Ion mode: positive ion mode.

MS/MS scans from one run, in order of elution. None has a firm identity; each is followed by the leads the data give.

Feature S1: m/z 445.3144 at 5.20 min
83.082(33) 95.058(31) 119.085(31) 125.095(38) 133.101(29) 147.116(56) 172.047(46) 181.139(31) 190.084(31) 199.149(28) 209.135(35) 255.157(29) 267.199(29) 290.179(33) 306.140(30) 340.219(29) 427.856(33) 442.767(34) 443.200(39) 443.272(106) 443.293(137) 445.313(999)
By mass alone: 133.101 C10H13+, 119.085 C9H11+.

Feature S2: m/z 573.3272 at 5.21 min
95.086(125)(C7H11+) 97.102(229)(C7H13+) 109.100(165)(C8H13+) 125.096(296)(C8H13O+) 126.099(174) 171.101(304)(C9H15O3+) 189.110(197) 213.109(213) 227.128(999) 228.127(139) 245.145(165) 367.211(126) 383.208(166) 385.225(559)(C23H31NO4+•) 397.219(310)(C19H31N3O6+•) 399.231(145)(C28H31O2+) 415.228(237) 537.303(149) 537.349(160) 555.320(801) 556.332(137) 571.328(259)
Tentative composition C30H45N4O7+. This scan alone may not settle the call.

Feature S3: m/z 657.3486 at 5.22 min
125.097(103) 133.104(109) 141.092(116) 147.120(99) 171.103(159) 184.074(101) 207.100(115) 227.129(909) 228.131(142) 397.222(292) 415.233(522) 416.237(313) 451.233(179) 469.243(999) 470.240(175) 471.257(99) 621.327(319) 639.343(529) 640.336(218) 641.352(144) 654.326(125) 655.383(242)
Precursor loses 2 H2O to 621.327.

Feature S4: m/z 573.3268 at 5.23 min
125.096(404)(C8H13O+) 171.097(389) 183.105(193)(C13H13N+•) 183.174(333)(C12H23O+) 227.128(999) 245.137(328)(C12H21O5+) 317.171(256)(C14H25N2O6+) 367.220(204) 385.225(653)(C23H31NO4+•) 386.230(293) 395.217(201)(C20H31N2O6+) 397.224(222)(C22H29N4O3+) 399.234(341) 401.234(380)(C27H31NO2+•) 415.241(272) 535.333(240) 553.333(222) 555.315(703) 555.395(211) 556.319(307) 570.357(248) 571.306(304)
Tentative composition C30H45N4O7+. This scan alone may not settle the call.

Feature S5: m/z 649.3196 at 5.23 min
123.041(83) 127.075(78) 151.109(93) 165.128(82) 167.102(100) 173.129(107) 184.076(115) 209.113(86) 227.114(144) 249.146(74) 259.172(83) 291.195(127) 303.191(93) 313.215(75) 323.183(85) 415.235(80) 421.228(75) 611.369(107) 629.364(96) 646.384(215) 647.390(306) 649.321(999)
By mass alone: 173.129 C8H17N2O2+, 127.075 C7H11O2+.

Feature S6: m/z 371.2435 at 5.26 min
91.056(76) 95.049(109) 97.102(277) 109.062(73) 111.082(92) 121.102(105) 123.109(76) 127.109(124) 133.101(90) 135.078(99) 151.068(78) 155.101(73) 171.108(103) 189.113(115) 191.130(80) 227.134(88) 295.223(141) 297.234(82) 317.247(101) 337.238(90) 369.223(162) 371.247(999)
By mass alone: 133.101 C10H13+, 95.049 C6H7O+.

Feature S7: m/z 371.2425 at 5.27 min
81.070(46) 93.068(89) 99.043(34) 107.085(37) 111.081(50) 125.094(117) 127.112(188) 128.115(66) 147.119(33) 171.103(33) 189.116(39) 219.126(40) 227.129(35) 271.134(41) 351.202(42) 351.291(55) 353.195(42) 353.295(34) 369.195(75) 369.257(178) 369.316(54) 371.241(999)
Tentative composition C20H35O6+.

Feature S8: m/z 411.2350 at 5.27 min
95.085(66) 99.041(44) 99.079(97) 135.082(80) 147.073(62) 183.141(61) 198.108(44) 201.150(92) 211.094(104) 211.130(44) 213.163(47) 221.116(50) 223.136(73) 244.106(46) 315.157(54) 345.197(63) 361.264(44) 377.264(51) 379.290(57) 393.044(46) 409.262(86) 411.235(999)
The ion is C20H36NaO7+. Another ion of the same compound would help confirm this.

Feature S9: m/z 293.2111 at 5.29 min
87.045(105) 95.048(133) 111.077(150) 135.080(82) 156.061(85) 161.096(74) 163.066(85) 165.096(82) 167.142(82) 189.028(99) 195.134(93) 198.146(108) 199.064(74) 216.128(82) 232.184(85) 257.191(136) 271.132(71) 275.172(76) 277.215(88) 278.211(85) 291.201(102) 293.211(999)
Tentative composition C18H29O3+.

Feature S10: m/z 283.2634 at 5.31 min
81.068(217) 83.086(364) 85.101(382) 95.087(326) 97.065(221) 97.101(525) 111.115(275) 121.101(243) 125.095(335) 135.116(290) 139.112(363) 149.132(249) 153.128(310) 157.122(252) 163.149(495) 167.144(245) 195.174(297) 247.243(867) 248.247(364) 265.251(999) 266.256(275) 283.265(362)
The ion is C18H35O2+. This scan alone may not settle the call.

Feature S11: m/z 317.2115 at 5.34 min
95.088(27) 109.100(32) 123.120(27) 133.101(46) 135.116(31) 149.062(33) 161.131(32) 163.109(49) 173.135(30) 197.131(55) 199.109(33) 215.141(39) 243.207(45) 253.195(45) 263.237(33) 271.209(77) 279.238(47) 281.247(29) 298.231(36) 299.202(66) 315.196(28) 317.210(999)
Ion C20H29O3+, likely [M+H]+ of C20H28O3; structure open.

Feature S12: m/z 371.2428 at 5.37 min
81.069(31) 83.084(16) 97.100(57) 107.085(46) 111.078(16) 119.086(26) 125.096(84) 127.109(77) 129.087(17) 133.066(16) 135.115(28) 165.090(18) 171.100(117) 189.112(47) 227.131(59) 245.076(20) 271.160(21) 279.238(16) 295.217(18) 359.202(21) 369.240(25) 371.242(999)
Tentative composition C20H35O6+.

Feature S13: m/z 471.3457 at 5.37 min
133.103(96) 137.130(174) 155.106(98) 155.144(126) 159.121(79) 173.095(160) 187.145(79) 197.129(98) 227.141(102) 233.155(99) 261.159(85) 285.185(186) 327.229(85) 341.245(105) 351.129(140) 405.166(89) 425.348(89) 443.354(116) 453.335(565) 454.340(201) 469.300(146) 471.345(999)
The ion is C30H47O4+. This scan alone may not settle the call.

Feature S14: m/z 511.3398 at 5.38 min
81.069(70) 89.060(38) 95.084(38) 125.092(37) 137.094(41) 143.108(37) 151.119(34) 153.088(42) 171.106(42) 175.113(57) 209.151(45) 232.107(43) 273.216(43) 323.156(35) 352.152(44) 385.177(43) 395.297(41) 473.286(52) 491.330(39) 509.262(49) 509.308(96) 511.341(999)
Tentative composition C30H48NaO5+. This scan alone may not settle the call.

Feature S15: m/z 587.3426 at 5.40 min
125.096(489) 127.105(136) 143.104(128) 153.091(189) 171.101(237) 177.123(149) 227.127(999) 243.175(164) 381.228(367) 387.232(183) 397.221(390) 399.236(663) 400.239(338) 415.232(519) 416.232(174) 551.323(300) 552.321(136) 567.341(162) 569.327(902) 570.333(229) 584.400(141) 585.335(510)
Tentative composition C30H51O11+.

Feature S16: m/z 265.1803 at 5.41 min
85.028(41)(C4H5O2+) 99.080(108)(C6H11O+) 105.069(51)(C8H9+) 107.086(86)(C8H11+) 108.083(38) 115.059(37) 121.099(75) 125.022(455) 126.025(54) 139.039(97)(C7H7O3+) 141.089(39) 149.097(134) 191.084(37) 194.798(40) 195.101(999)(C11H15O3+ (loss of C5H10)) 196.106(214) 208.137(51) 209.118(54) 211.127(52) 231.216(37) 247.169(170)(C16H23O2+ (loss of H2O)) 265.179(490)(C16H25O3+ (precursor))
The ion is C16H25O3+. This scan alone may not settle the call.

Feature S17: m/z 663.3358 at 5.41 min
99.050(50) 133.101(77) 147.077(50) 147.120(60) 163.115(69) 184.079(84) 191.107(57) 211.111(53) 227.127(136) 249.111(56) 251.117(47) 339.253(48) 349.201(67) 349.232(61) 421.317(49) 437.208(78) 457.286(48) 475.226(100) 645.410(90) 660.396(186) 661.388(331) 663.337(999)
Tentative composition C33H52NaO12+. This scan alone may not settle the call.

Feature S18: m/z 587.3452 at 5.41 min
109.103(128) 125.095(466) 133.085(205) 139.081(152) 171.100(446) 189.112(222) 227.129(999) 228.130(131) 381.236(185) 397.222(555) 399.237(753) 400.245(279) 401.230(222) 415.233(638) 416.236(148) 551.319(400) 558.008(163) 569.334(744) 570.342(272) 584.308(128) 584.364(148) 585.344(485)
Precursor loses H2O to 569.334.

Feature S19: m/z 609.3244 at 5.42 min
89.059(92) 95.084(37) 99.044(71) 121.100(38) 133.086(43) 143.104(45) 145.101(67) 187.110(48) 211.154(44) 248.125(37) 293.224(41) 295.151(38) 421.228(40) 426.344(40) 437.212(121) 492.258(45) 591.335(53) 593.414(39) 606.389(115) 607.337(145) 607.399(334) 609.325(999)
Tentative composition C30H50NaO11+. Another ion of the same compound would help confirm this.

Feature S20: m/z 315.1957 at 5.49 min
109.100(32)(C8H13+) 113.060(33)(C6H9O2+) 131.086(23)(C10H11+) 145.066(33) 167.088(39) 171.080(118)(C12H11O+) 185.096(23)(C13H13O+) 187.112(455)(C13H15O+) 189.118(34) 199.110(85) 200.118(25) 209.137(24) 213.126(45) 214.133(20) 227.144(47)(C16H19O+ (loss of C4H8O2)) 245.223(22) 261.222(31) 269.191(30) 278.224(21) 279.234(46) 295.215(49) 315.195(999)(C20H27O3+ (precursor))
[M+H]+ of C20H26O3; a weak lead is CC(C)c1ccc2c(c1)C(=O)CC1C(C)(C(=O)O)CCCC21C or something close to it. This scan alone may not settle the call.
Possible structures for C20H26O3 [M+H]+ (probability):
0.32 CC(C)c1ccc2c(c1)C(=O)CC1C(C)(C(=O)O)CCCC21C
0.68 something else

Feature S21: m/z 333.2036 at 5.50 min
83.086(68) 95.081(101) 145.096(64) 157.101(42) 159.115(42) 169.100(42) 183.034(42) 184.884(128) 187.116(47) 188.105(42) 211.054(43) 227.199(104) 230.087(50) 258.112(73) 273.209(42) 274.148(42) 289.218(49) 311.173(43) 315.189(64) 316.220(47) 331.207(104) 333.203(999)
The ion is C18H30NaO4+. Another ion of the same compound would help confirm this.

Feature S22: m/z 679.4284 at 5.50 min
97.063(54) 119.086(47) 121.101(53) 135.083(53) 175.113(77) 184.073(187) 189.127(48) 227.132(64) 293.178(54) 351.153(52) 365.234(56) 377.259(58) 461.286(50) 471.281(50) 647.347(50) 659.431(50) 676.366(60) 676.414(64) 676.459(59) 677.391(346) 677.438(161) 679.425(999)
By mass alone: 121.101 C9H13+.
